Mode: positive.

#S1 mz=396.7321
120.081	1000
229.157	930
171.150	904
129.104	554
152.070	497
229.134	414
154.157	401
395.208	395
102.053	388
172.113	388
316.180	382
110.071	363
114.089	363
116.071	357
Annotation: By mass alone: 154.157 C10H20N+, 116.071 C5H10NO2+, 102.053 C4H8NO2+. Retention 6.5 min.

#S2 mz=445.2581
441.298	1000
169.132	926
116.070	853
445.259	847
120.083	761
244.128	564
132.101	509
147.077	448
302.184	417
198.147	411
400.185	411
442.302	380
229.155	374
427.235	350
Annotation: By mass alone: 116.070 C5H10NO2+. Retention 6.7 min.

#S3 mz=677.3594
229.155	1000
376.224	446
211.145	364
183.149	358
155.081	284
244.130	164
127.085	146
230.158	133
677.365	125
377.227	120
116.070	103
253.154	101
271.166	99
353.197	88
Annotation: Ion C36H49N6O7+, likely [M+H]+ of C36H48N6O7; structure open. Likely class: Polypeptides. Retention 6.5 min.
Possible structures for C36H48N6O7 [M+H]+ (probability): CC(C)CC(NC(=O)C1CCCN1C(=O)C(Cc1ccccc1)NC(=O)C1CCCN1C(=O)CN)C(=O)NC(Cc1ccccc1)C(=O)O (in silico): 7%; CCC(C)C(NC(=O)C1CCCN1C(=O)C(Cc1ccccc1)NC(=O)C1CCCN1C(=O)CN)C(=O)NC(Cc1ccccc1)C(=O)O (in silico): 4%; other: 89%

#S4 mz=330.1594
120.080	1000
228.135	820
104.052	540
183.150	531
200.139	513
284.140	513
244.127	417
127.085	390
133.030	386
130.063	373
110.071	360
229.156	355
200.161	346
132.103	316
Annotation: By mass alone: 132.103 C6H14NO2+. Candidate ion formulas, none certain: C18H21FN3O2+ 0.48. Retention 5.9 min.

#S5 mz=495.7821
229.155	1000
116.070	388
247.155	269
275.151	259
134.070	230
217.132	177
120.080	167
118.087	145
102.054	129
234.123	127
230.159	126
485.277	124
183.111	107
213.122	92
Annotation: By mass alone: 118.087 C5H12NO2+, 116.070 C5H10NO2+, 102.054 C4H8NO2+. Retention 6.7 min.

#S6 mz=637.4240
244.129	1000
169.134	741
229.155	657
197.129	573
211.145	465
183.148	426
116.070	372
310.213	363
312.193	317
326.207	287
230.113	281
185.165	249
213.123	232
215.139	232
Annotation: Ion C32H57N6O7+, likely [M+H]+ of C32H56N6O7; structure open. Retention 6.0 min.

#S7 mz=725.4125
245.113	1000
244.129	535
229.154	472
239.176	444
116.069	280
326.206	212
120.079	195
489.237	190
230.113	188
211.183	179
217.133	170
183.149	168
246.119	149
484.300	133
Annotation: By mass alone: 116.069 C5H10NO2+. Retention 6.7 min.

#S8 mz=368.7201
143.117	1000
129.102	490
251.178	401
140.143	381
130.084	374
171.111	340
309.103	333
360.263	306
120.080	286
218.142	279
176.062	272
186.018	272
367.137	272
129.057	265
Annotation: By mass alone: 140.143 C9H18N+. Retention 6.7 min.

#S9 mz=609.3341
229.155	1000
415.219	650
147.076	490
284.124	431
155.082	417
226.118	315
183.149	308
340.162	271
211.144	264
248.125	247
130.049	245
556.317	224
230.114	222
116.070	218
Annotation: By mass alone: 116.070 C5H10NO2+. Retention 5.2 min.

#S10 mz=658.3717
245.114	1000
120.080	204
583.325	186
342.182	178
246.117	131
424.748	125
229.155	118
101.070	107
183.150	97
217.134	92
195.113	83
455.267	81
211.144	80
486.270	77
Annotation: By mass alone: 101.070 C4H9N2O+. Retention 6.8 min.

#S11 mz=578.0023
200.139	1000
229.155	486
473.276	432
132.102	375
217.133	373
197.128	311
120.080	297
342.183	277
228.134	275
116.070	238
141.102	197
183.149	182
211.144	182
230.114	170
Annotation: By mass alone: 116.070 C5H10NO2+. Retention 7.1 min.

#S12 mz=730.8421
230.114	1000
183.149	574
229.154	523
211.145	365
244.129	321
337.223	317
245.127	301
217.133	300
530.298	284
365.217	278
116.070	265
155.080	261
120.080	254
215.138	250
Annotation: By mass alone: 116.070 C5H10NO2+. Retention 5.7 min.

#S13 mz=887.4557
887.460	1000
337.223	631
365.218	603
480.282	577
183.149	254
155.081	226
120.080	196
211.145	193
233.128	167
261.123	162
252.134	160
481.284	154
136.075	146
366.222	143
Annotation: Ion C46H63N8O10+, likely [M+H]+ of C46H62N8O10; structure open. Retention 5.9 min.
Possible structures for C46H62N8O10 [M+H]+ (probability): CCC(C)C(NC(=O)C1CCCN1C(=O)CNC(=O)C1CCCN1C(=O)C(Cc1ccccc1)NC(=O)C1CCCN1C(=O)C(N)Cc1ccc(O)cc1)C(=O)N1CCCC1C(=O)O: 30%; CC(C)CC(NC(=O)C1CCCN1C(=O)CNC(=O)C1CCCN1C(=O)C(Cc1ccccc1)NC(=O)C1CCCN1C(=O)C(N)Cc1ccc(O)cc1)C(=O)N1CCCC1C(=O)O (in silico): 3%; other: 67%

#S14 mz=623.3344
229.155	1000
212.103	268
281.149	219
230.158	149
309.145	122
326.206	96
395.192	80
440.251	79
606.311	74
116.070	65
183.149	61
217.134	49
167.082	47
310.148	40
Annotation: Ion C29H47N6O9+, likely [M+H]+ of C29H46N6O9; structure open. Retention 6.3 min.

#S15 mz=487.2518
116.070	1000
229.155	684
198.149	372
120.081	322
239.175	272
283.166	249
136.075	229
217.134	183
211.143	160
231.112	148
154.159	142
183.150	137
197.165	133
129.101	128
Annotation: By mass alone: 154.159 C10H20N+, 116.070 C5H10NO2+. Retention 6.1 min.

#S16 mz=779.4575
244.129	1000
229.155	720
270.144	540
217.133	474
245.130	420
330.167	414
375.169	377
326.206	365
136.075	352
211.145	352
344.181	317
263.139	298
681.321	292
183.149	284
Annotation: Unassigned. Retention 5.5 min.

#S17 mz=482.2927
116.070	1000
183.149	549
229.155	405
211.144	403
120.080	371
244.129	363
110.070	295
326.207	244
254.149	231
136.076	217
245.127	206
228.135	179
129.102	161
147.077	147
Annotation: By mass alone: 116.070 C5H10NO2+. Retention 6.2 min.

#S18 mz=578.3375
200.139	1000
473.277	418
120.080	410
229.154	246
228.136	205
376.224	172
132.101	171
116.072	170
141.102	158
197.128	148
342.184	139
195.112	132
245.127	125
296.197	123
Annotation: By mass alone: 116.072 C5H10NO2+. Retention 7.1 min.

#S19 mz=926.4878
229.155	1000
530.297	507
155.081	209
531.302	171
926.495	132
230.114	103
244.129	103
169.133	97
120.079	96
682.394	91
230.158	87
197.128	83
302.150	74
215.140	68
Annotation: Ion C45H68N9O12+, likely [M+H]+ of C45H67N9O12; structure open. Retention 5.6 min.

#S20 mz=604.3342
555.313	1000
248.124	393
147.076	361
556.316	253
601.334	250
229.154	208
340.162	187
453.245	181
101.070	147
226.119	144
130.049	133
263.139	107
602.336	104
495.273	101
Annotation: By mass alone: 101.070 C4H9N2O+. Retention 5.3 min.

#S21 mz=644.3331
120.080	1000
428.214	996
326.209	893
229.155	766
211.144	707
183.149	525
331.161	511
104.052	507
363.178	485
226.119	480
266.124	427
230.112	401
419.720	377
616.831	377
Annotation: No annotation. Retention 5.1 min.

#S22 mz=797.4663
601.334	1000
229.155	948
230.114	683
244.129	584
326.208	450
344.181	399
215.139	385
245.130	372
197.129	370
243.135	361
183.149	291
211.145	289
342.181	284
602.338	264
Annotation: Not annotated. Retention 5.7 min.

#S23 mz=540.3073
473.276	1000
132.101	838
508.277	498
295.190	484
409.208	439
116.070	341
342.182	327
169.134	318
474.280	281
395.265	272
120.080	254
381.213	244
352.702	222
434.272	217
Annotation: Losses from the precursor: CH4O to 508.277. By mass alone: 116.070 C5H10NO2+. Retention 7.1 min.

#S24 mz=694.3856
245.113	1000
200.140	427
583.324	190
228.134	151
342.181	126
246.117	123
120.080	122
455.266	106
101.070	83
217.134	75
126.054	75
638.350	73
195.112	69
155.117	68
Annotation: By mass alone: 101.070 C4H9N2O+. Candidate ion formulas, none certain: C31H52N9O9+ 0.14. Retention 6.8 min.

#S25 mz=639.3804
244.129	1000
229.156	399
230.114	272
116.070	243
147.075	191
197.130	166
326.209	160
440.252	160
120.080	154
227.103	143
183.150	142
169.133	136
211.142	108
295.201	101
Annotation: By mass alone: 116.070 C5H10NO2+. Retention 6.5 min.

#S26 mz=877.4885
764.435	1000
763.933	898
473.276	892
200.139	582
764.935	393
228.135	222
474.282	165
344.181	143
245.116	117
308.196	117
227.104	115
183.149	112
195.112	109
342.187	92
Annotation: No confident match or formula. Retention 7.1 min.

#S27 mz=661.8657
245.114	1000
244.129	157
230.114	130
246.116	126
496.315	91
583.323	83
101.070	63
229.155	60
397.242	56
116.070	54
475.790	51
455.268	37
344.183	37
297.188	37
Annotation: By mass alone: 116.070 C5H10NO2+, 101.070 C4H9N2O+. Retention 6.3 min.

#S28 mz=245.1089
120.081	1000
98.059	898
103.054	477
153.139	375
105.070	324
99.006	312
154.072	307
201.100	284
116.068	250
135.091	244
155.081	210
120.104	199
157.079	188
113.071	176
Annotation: Losses from the precursor: C5H7NO3 to 116.068. By mass alone: 153.139 C9H17N2+, 116.068 C5H10NO2+, 113.071 C5H9N2O+. Candidate ion formulas, none certain: C10H17N2O5+ 0.10. Retention 5.6 min.

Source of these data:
Source: Photorhabdus or Xenorhabdus
MS platform: impact
Preparation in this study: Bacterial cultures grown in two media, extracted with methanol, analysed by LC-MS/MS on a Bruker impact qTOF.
Material: bacterial culture extract
Extract: methanol
Method: Bruker impact qTOF LC-MS/MS
Dataset: PhotoXeno Thai screen
